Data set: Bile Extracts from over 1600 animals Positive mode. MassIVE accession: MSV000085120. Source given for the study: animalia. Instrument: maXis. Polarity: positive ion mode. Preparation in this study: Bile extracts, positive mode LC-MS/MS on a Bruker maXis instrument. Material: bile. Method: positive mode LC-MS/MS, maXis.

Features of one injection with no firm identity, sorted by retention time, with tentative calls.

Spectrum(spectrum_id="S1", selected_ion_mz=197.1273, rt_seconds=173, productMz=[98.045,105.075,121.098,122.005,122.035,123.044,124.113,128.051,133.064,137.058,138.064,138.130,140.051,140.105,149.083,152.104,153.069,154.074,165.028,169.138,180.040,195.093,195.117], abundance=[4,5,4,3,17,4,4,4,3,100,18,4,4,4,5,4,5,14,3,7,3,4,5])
Ion formula probably C10H17N2O2+. Much of the strong signal is not assigned to this ion.

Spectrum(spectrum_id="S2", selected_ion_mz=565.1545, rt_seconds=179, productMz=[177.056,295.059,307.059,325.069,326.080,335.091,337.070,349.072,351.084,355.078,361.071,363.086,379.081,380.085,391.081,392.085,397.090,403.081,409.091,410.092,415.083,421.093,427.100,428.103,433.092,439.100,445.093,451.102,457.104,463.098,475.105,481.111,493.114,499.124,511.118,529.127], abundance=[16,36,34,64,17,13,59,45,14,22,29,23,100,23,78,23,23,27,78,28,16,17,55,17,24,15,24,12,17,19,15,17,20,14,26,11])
Ion formula C26H29O14+; adduct and structure open.
Assigned peaks: m/z 295.059 C17H11O5+; m/z 307.059 C18H11O5+; m/z 325.069 C18H13O6+; m/z 335.091 C20H15O5+; m/z 337.070 C19H13O6+; m/z 351.084 C20H15O6+; m/z 355.078 C19H15O7+; m/z 397.090 C21H17O8+; m/z 403.081 C23H15O7+; m/z 415.083 C17H19O12+; m/z 421.093 C23H17O8+; m/z 427.100 C22H19O9+; m/z 433.092 C24H17O8+; m/z 439.100 C23H19O9+; m/z 451.102 C24H19O9+; m/z 463.098 C25H19O9+; m/z 475.105 C19H23O14+; m/z 481.111 C25H21O10+; m/z 493.114 C26H21O10+; m/z 499.124 C25H23O11+; m/z 511.118 C26H23O11+

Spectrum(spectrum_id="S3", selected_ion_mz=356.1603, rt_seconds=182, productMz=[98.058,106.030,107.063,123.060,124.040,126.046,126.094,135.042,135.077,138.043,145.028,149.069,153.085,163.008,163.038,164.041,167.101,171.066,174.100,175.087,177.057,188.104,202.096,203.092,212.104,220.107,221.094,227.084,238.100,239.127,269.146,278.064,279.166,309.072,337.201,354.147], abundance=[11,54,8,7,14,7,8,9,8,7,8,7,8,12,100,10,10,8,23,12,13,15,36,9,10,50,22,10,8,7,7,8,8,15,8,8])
Ion C19H22N3O4+, likely [M+H]+ of C19H21N3O4; structure open. This scan alone may not settle the call.
Assigned peaks: m/z 98.058 C5H8NO+; m/z 106.030 C6H4NO+; m/z 124.040 C6H6NO2+; m/z 145.028 C9H5O2+; m/z 149.069 C8H9N2O+; m/z 163.038 C9H7O3+; m/z 167.101 C5H15N2O4+; m/z 175.087 C10H11N2O+; m/z 202.096 C11H12N3O+; m/z 220.107 C11H14N3O2+; m/z 227.084 C18H11+; m/z 239.127 C13H19O4+

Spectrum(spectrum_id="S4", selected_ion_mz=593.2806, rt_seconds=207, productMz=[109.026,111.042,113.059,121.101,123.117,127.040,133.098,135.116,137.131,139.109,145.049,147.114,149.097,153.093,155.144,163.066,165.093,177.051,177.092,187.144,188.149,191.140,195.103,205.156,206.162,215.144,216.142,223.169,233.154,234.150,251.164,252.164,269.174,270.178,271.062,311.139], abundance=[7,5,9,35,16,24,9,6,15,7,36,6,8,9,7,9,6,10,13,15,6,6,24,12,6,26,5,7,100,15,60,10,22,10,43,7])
Ion formula probably C27H45O14+.
Assigned peaks: m/z 113.059 C6H9O2+; m/z 121.101 C9H13+; m/z 123.117 C9H15+; m/z 135.116 C10H15+; m/z 137.131 C10H17+; m/z 145.049 C6H9O4+; m/z 215.144 C15H19O+; m/z 223.169 C14H23O2+; m/z 233.154 C15H21O2+; m/z 251.164 C15H23O3+; m/z 269.174 C15H25O4+
Ranked candidates for C27H44O14 [M+H]+: CC1CCC2C1C1C(CCC2(O)COC2OC(CO)C(O)C(O)C2O)C1(C)C(=O)OC1OC(CO)C(O)C(O)C1O, p=7%; C=C1OC(CO)(OCC2(O)CCC(C(C)(C)OC3OC(CO)C(O)C(O)C3O)CC3C2CC(=O)C3(C)O)C(O)C1O (in silico), p=6%; other, p=87%

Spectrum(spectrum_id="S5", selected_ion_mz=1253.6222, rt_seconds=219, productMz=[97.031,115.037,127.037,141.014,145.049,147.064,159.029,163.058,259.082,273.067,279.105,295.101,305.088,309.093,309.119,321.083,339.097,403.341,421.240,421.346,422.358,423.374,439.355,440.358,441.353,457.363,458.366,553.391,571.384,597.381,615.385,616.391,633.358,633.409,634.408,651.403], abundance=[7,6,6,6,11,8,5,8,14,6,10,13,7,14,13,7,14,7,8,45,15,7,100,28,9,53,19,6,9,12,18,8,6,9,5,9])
Tentatively CC1OC(OC2C(OC3C(OC4CCC5(C)C(CCC6(C)C5CC=C5C7CC(C)(C)C(O)C(OC8OCC(O)C(OC9OC(CO)C(O)C(O)C9O)C8O)C7(C)CCC56C)C4(C)CO)OC(C(=O)O)C(O)C3O)OC(CO)C(O)C2O)C(O)C(O)C1O or a related isomer (C59H96O28, [M+H]+).
Assigned peaks: m/z 145.049 C6H9O4+; m/z 147.064 C6H11O4+; m/z 159.029 C6H7O5+; m/z 163.058 C6H11O5+; m/z 259.082 C11H15O7+; m/z 279.105 C11H19O8+; m/z 295.101 C11H19O9+; m/z 305.088 C12H17O9+; m/z 309.119 C12H21O9+; m/z 321.083 C12H17O10+; m/z 403.341 C23H47O5+; m/z 421.240 C20H37O9+; m/z 421.346 C30H45O+; m/z 439.355 C30H47O2+; m/z 457.363 C30H49O3+

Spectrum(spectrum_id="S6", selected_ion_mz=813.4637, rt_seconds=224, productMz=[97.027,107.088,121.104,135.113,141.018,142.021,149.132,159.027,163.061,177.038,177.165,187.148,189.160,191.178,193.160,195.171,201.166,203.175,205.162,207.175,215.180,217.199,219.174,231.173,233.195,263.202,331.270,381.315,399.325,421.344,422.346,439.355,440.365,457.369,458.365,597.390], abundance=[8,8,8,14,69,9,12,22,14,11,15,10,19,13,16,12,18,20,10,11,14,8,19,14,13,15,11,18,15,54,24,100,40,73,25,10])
Tentatively Kudzusaponin SA1, CC1(C)CC2C3=CCC4C5(C)CCC(OC6OC(C(=O)O)C(O)C(O)C6OC6OC(CO)C(O)C(O)C6O)C(C)(CO)C5CCC4(C)C3(C)CCC2(C)C(O)C1O or a related isomer (C42H68O15, [M+H]+).
Assigned peaks: m/z 97.027 C5H5O2+; m/z 141.018 C6H5O4+; m/z 149.132 C11H17+; m/z 159.027 C6H7O5+; m/z 177.038 C6H9O6+; m/z 187.148 C14H19+; m/z 191.178 C14H23+; m/z 207.175 C14H23O+; m/z 215.180 C16H23+; m/z 219.174 C15H23O+; m/z 231.173 C16H23O+; m/z 263.202 C17H27O2+; m/z 381.315 C27H41O+; m/z 399.325 C27H43O2+; m/z 421.344 C30H45O+; m/z 439.355 C30H47O2+; m/z 457.369 C30H49O3+
Ranked candidates for C42H68O15 [M+H]+: Kudzusaponin SA1, CC1(C)CC2C3=CCC4C5(C)CCC(OC6OC(C(=O)O)C(O)C(O)C6OC6OC(CO)C(O)C(O)C6O)C(C)(CO)C5CCC4(C)C3(C)CCC2(C)C(O)C1O, p=35%; CC1(CO)CCC2(CO)C(O)CC3(C)C(=CCC4C5(C)CCC(OC6OC(C(=O)O)C(O)C(OC7OC(CO)C(O)C(O)C7O)C6O)C(C)(C)C5CCC43C)C2C1, p=4%; CC1(CO)CC(O)C2(C)CCC3(C)C(=CCC4C5(C)CCC(OC6OC(C(=O)O)C(O)C(O)C6OC6OC(CO)C(O)C(O)C6O)C(C)(CO)C5CCC43C)C2C1, p=4%; other, p=57%

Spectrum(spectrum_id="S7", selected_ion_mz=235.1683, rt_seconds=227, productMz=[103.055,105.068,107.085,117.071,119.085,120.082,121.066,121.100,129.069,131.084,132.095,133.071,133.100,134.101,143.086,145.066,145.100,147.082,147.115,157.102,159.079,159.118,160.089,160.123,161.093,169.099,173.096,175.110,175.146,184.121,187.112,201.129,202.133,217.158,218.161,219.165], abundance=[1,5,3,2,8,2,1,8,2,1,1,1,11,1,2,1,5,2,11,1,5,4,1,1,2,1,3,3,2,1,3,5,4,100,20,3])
Tentatively Valerenic acid, CC(=CC1CCC(C)C2CCC(C)=C12)C(=O)O or a related isomer (C15H22O2, [M+H]+).
Assigned peaks: m/z 105.068 C8H9+; m/z 119.085 C9H11+; m/z 121.100 C9H13+; m/z 133.100 C10H13+; m/z 145.100 C11H13+; m/z 147.115 C11H15+; m/z 217.158 C15H21O+
Ranked candidates for C15H22O2 [M+H]+: Valerenic acid, CC(=CC1CCC(C)C2CCC(C)=C12)C(=O)O, p=21%; other, p=79%

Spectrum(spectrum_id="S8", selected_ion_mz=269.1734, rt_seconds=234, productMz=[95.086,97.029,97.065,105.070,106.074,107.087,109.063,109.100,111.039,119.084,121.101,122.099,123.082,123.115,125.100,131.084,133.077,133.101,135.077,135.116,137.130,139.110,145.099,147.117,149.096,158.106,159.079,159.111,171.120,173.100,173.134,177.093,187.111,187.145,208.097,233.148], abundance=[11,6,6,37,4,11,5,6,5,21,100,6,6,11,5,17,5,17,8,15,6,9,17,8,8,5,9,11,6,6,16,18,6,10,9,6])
Ion C15H25O4+, likely [M+H]+ of C15H24O4; structure open.
Assigned peaks: m/z 95.086 C7H11+; m/z 97.029 C5H5O2+; m/z 97.065 C6H9O+; m/z 105.070 C8H9+; m/z 109.063 C7H9O+; m/z 109.100 C8H13+; m/z 119.084 C9H11+; m/z 121.101 C9H13+; m/z 123.115 C9H15+; m/z 133.101 C10H13+; m/z 135.116 C10H15+; m/z 145.099 C11H13+; m/z 147.117 C11H15+; m/z 149.096 C10H13O+; m/z 187.111 C13H15O+

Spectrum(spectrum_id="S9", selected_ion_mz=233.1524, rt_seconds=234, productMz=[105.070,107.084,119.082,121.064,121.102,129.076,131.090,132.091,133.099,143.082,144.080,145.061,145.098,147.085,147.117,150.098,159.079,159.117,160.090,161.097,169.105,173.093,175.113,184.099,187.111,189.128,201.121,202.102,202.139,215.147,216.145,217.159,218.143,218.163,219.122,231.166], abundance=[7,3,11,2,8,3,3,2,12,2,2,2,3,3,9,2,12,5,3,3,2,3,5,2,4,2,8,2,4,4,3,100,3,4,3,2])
Ion formula C15H21O2+; adduct and structure open.

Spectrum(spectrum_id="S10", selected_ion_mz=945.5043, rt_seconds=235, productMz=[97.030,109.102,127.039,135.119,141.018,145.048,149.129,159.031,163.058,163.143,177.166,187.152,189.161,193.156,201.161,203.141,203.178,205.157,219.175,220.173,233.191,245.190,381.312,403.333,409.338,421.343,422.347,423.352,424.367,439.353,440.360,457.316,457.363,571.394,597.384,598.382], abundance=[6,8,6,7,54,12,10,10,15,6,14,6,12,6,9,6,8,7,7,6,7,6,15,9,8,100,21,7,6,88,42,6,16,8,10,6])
Tentatively CC1(C)CC2C3=CCC4C5(C)CCC(OC6OC(C(=O)O)C(O)C(O)C6OC6OC(CO)C(O)C(O)C6O)C(C)(CO)C5CCC4(C)C3(C)CCC2(C)C(O)C1OC1OCC(O)C(O)C1O or a related isomer (C47H76O19, [M+H]+).
Assigned peaks: m/z 109.102 C8H13+; m/z 127.039 C6H7O3+; m/z 141.018 C6H5O4+; m/z 145.048 C6H9O4+; m/z 203.178 C15H23+; m/z 205.157 C14H21O+; m/z 219.175 C15H23O+; m/z 245.190 C17H25O+; m/z 381.312 C27H41O+; m/z 403.333 C30H43+; m/z 421.343 C30H45O+; m/z 439.353 C30H47O2+; m/z 457.316 C25H45O7+; m/z 457.363 C30H49O3+; m/z 571.394 C35H55O6+; m/z 597.384 C29H57O12+
Ranked candidates for C47H76O19 [M+H]+: Kudzusaponin SA2, CC1(C)CC2C3=CCC4C5(C)CCC(OC6OC(C(=O)O)C(O)C(O)C6OC6OC(CO)C(O)C(O)C6O)C(C)(CO)C5CCC4(C)C3(C)CCC2(C)C(OC2OCC(O)C(O)C2O)C1O, p=20%; CC1(C)CC2C3=CCC4C5(C)CCC(OC6OC(C(=O)O)C(O)C(O)C6OC6OC(CO)C(O)C(O)C6O)C(C)(CO)C5CCC4(C)C3(C)CCC2(C)C(O)C1OC1OCC(O)C(O)C1O, p=3%; other, p=77%

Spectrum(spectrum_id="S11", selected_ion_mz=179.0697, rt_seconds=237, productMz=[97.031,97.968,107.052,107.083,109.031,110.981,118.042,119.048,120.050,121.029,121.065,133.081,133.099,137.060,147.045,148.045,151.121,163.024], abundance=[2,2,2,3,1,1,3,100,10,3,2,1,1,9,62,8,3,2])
Tentatively Methyl 4-hydroxycinnamate, COC(=O)C=Cc1ccc(O)cc1 (C10H10O3, [M+H]+).
Assigned peaks: m/z 119.048 C8H7O+; m/z 137.060 C8H9O2+; m/z 147.045 C9H7O2+
Ranked candidates for C10H10O3 [M+H]+: Methyl 4-hydroxycinnamate, COC(=O)C=Cc1ccc(O)cc1, p=63%; methyl (2E)-3-(3-hydroxyphenyl)acrylate, COC(=O)C=Cc1cccc(O)c1, p=4%; other, p=33%

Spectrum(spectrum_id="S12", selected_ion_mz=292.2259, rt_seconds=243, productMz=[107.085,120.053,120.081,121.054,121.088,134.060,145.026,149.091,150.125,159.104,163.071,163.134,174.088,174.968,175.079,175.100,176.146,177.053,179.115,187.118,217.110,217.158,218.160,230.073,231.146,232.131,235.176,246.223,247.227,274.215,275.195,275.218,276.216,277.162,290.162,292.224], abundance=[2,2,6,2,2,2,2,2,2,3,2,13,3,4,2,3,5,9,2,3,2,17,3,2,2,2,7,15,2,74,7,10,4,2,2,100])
Ion C18H30NO2+, likely [M+H]+ of C18H29NO2; structure open.
Assigned peaks: m/z 120.081 C8H10N+; m/z 217.158 C15H21O+; m/z 274.215 C18H28NO+; m/z 292.224 precursor

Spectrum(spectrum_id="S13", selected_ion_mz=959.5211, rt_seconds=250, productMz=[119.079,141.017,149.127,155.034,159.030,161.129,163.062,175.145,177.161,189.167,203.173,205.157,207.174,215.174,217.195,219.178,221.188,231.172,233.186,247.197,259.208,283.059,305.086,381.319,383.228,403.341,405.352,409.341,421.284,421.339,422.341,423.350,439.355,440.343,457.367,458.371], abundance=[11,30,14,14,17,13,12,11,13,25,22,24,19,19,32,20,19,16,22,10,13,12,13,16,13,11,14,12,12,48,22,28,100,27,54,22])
Tentatively CC1OC(OC2C(OC3C(OC4CCC5(C)C(CCC6(C)C5CC=C5C7CC(C)(CO)CC(O)C7(C)CCC56C)C4(C)CO)OC(C(=O)O)C(O)C3O)OC(CO)C(O)C2O)C(O)C(O)C1O or a related isomer (C48H78O19, [M+H]+).
Assigned peaks: m/z 141.017 C6H5O4+; m/z 155.034 C7H7O4+; m/z 205.157 C14H21O+; m/z 207.174 C14H23O+; m/z 217.195 C16H25+; m/z 221.188 C15H25O+; m/z 231.172 C16H23O+; m/z 283.059 C16H11O5+; m/z 305.086 C12H17O9+; m/z 383.228 C17H35O9+; m/z 403.341 C23H47O5+; m/z 405.352 C30H45+; m/z 439.355 C30H47O2+; m/z 457.367 C30H49O3+
Ranked candidates for C48H78O19 [M+H]+: CC1OC(OC2C(OC3C(OC4CCC5(C)C(CCC6(C)C5CC=C5C7CC(C)(CO)CC(O)C7(C)CCC56C)C4(C)CO)OC(C(=O)O)C(O)C3O)OC(CO)C(O)C2O)C(O)C(O)C1O, p=26%; soyasaponin A3, CC1OC(OC2C(OC3C(OC4CCC5(C)C(CCC6(C)C5CC=C5C7CC(C)(C)C(O)C(O)C7(C)CCC56C)C4(C)CO)OC(C(=O)O)C(O)C3O)OC(CO)C(O)C2O)C(O)C(O)C1O, p=11%; CC1OC(OC2C(OC3C(OC4CCC5(C)C(CCC6(C)C5CC=C5C7CC(C)(CO)C(C)C(O)C7(C)CCC56C)C4CO)OC(C(=O)O)C(O)C3O)OC(CO)C(O)C2O)C(O)C(O)C1O, p=5%; other, p=58%

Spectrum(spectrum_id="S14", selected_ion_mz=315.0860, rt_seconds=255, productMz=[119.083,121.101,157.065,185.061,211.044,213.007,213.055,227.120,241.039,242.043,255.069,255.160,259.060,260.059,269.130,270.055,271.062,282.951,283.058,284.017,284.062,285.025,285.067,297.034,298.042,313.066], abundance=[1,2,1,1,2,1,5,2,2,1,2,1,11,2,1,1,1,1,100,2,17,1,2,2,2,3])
Ion C17H15O6+, likely [M+H]+ of C17H14O6; structure open.
Assigned peaks: m/z 213.055 C13H9O3+; m/z 259.060 C14H11O5+; m/z 283.058 C16H11O5+

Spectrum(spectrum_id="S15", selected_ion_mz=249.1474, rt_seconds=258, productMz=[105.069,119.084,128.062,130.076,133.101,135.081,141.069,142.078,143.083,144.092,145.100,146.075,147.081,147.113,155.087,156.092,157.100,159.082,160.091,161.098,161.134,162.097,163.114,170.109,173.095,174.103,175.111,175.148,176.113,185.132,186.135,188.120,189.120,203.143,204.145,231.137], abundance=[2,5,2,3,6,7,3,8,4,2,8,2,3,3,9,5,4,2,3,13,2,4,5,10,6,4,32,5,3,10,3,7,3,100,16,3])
Ion formula C15H21O3+; adduct and structure open. This scan alone may not settle the call.
Assigned peaks: m/z 119.084 C9H11+; m/z 133.101 C10H13+; m/z 135.081 C9H11O+; m/z 145.100 C11H13+; m/z 157.100 C12H13+; m/z 173.095 C12H13O+; m/z 175.111 C12H15O+; m/z 175.148 C13H19+; m/z 185.132 C14H17+; m/z 203.143 C14H19O+

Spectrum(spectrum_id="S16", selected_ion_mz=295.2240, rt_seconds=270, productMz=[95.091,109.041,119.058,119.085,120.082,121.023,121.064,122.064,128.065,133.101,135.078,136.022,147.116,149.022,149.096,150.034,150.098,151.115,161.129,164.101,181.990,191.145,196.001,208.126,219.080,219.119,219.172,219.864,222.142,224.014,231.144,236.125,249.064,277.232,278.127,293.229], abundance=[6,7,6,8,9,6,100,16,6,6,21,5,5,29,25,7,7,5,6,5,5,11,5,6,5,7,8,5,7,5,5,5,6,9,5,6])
Ion formula probably C18H31O3+. This scan alone may not settle the call.
Assigned peaks: m/z 119.085 C9H11+; m/z 121.064 C8H9O+; m/z 133.101 C10H13+; m/z 147.116 C11H15+; m/z 149.096 C10H13O+
